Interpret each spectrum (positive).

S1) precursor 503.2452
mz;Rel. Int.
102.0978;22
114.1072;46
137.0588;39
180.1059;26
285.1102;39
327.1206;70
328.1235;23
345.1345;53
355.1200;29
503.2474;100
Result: Ion formula probably C24H39O11+. This spectrum alone may not be enough to confirm it. Much of the strong signal is not assigned to this ion. tR 3.8 min.

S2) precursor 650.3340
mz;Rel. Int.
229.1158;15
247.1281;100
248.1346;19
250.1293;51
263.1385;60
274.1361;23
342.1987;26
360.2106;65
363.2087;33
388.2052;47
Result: C31H48N5O10+; most likely C31H47N5O10 as [M+H]+. No structure assigned. Likely class: Carboxylic acids and derivatives. tR 3.8 min.

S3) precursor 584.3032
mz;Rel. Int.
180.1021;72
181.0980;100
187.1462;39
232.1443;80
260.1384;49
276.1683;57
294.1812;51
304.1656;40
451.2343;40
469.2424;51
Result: No formula scored well. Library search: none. tR 3.8 min.

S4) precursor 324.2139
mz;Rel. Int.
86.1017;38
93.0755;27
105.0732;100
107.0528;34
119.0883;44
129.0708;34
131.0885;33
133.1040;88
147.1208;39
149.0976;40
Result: Ion formula probably C18H30NO4+. Much of the strong signal is not assigned to this ion. tR 3.9 min.

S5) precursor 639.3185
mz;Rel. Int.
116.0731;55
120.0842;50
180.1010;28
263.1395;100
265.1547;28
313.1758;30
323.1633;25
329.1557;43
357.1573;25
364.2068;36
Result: Ion formula probably C30H47N4O11+. A better scan would help confirm this. tR 3.9 min.
Chance of each structure for C30H46N4O11 [M+H]+: CC(C)CC(NC(=O)C(NCC(=O)C(O)C(O)C(O)CO)C(C)O)C(=O)NC(Cc1ccccc1)C(=O)N1CCCC1C(=O)O (in silico) 6% | CCC(C)C(NC(=O)C(NCC(=O)C(O)C(O)C(O)CO)C(C)O)C(=O)NC(Cc1ccccc1)C(=O)N1CCCC1C(=O)O (in silico) 5% | not listed 89%

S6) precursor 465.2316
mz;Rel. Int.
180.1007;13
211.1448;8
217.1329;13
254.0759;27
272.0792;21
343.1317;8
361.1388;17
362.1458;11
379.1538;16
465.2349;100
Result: No formula scored well. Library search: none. tR 3.9 min.

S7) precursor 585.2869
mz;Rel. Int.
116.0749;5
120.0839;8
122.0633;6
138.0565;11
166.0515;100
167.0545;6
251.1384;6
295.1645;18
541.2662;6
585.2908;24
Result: Ion formula probably C28H42N4NaO8+. This ion alone may not settle the call. tR 3.9 min.

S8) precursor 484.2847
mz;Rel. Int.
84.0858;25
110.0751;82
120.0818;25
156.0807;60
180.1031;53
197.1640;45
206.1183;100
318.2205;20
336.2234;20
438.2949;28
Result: Fragments with one fitting formula: 156.0807 C11H10N+, 120.0818 C8H10N+. Commonly read as 120.0818 (phenylalanine immonium), though other structures fit. No formula scored well. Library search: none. tR 4.0 min.

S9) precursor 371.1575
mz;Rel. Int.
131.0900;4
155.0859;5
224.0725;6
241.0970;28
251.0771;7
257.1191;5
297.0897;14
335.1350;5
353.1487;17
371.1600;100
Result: Mass differences fit H2O to 353.1487. Ion formula probably C20H23N2O5+. tR 4.0 min.

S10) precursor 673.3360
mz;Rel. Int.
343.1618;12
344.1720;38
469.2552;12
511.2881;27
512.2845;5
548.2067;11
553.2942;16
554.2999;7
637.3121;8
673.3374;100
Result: Mass differences fit C6H10O5 to 511.2881. C32H50N4NaO10+; most likely C32H50N4O10 as [M+Na]+. No structure assigned. This ion alone may not settle the call. tR 4.0 min.

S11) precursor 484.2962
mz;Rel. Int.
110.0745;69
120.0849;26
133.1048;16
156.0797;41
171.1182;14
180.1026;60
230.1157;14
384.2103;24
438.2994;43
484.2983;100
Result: Fragments with one fitting formula: 171.1182 C13H15+. No formula scored well. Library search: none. tR 4.0 min.

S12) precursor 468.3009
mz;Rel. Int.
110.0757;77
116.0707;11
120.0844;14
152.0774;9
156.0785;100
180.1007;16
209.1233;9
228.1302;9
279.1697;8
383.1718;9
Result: Ion formula probably C24H42N3O6+. A better scan would help confirm this. tR 4.0 min.

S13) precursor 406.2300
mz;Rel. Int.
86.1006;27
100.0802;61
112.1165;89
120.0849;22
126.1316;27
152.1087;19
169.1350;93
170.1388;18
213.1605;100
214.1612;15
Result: Ion formula probably C21H32N3O5+. A better scan would help confirm this. Much of the strong signal is not assigned to this ion. tR 4.0 min.

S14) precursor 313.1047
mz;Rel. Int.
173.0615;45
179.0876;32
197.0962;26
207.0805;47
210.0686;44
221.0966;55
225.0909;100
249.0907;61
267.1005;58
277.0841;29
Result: Mass differences fit CH2O2 to 267.1005, CH2O2 + H2O to 249.0907. C18H17O5+; most likely C18H16O5 as [M+H]+. No structure assigned. tR 4.1 min.

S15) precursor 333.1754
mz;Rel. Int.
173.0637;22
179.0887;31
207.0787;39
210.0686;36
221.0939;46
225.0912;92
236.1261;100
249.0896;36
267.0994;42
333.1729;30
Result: C16H26N2NaO4+; most likely C16H26N2O4 as [M+Na]+. No structure assigned. Much of the strong signal is not assigned to this ion. tR 4.1 min.

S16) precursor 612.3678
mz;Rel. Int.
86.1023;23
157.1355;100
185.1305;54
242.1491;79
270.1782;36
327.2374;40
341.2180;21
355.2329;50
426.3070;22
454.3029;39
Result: C28H50N7O8+; most likely C28H49N7O8 as [M+H]+. No structure assigned. A better scan would help confirm this. tR 4.1 min.

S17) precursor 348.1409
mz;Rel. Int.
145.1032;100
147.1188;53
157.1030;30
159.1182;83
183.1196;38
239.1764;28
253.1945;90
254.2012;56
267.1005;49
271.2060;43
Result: The ion is C18H22NO6+. A better scan would help confirm this. Much of the strong signal is not assigned to this ion. tR 4.1 min.

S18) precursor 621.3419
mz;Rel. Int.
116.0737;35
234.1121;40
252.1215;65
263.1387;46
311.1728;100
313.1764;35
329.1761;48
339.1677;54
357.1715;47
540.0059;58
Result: Ion formula probably C31H49N4O9+. tR 4.1 min.

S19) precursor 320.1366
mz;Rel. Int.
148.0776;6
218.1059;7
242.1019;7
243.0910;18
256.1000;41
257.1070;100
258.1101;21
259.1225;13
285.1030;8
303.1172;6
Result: C19H18N3O2+; most likely C19H17N3O2 as [M+H]+. No structure assigned. tR 4.1 min.
Chance of each structure for C19H17N3O2 [M+H]+: 2-amino-3-[2-(1H-indol-3-yl)-1H-indol-3-yl]propanoic acid, NC(Cc1c(-c2c[nH]c3ccccc23)[nH]c2ccccc12)C(=O)O 17% | not listed 83%

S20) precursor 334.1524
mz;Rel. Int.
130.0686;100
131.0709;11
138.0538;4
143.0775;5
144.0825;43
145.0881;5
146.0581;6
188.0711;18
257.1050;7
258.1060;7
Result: The ion is C20H20N3O2+. A better scan would help confirm this. Much of the strong signal is not assigned to this ion. tR 4.2 min.

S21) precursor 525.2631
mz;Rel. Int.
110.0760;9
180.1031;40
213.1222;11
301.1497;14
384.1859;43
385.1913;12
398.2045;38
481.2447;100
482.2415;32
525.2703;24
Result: C26H38N4NaO6+; most likely C26H38N4O6 as [M+Na]+. No structure assigned. This ion alone may not settle the call. tR 4.2 min.

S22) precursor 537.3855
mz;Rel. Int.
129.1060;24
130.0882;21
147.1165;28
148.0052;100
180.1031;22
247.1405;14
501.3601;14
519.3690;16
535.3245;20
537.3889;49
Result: The ion is C30H53N2O6+. A better scan would help confirm this. Much of the strong signal is not assigned to this ion. tR 4.2 min.

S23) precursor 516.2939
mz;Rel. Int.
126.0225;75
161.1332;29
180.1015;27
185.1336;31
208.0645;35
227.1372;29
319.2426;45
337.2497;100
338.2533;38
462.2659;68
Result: Mass differences fit 3 H2O to 462.2659. The ion is C26H46NO7S+. Likely class: Steroids and steroid derivatives. tR 4.2 min.

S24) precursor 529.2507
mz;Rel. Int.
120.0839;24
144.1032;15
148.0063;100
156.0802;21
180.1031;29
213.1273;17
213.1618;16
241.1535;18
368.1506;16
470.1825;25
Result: Mass differences fit C3H9N to 470.1825. Fragments with one fitting formula: 144.1032 C7H14NO2+. No formula scored well. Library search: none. tR 4.2 min.

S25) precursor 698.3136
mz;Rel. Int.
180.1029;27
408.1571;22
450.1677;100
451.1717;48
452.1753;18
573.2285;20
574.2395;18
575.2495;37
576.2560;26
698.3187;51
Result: Ion formula probably C35H48N5O8S+. tR 4.2 min.
Chance of each structure for C35H47N5O8S [M+H]+: C=CC1=C(C)C(Cc2[nH]c(Cc3[nH]c(CC4NC(=O)C(CC)=C4C)c(C)c3CCC(=O)O)c(CCC(=O)NCCS(=O)(=O)O)c2C)NC1=O (in silico) 15% | not listed 85%

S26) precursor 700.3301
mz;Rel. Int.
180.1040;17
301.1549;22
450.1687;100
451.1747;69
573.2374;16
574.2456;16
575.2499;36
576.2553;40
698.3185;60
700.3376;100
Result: Tentatively CC(CCC(=O)NCCS(=O)(=O)O)C1CCC2C3C(O)CC4CC(OC5OC(CO)C(O)C(O)C5O)CCC4(C)C3CC(O)C12C or a related isomer (C32H55NO12S, [M+Na]+). This ion alone may not settle the call. tR 4.2 min.

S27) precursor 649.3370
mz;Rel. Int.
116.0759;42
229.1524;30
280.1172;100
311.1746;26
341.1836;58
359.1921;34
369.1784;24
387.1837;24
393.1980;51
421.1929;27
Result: C32H49N4O10+; most likely C32H48N4O10 as [M+H]+. No structure assigned. tR 4.3 min.

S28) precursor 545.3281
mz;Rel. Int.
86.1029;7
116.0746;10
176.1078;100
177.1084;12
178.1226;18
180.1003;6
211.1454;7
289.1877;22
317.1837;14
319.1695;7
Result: C29H45N4O6+; most likely C29H44N4O6 as [M+H]+. No structure assigned. A better scan would help confirm this. tR 4.3 min.

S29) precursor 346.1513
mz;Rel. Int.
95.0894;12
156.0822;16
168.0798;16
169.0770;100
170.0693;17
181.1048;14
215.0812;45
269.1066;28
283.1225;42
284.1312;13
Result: No formula scored well. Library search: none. tR 4.3 min.

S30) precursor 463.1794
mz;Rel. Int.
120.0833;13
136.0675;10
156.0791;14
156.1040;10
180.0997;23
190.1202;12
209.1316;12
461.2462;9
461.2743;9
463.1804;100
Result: No formula scored well. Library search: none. tR 4.3 min.

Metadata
Organism or sample type: Mus musculus
Acquired on: maXis 4G
Preparation in this study: Samples extracted with methanol-water (7:3) with sulfadimethoxine internal standard; reverse phase C18 LC-MS on a maXis qTOF, positive electrospray.
Time: time point 1
Treatment: taurocholic acid gavage
Material: feces
Extract: methanol-water (7:3)
Project: Bile acids gavage experiment
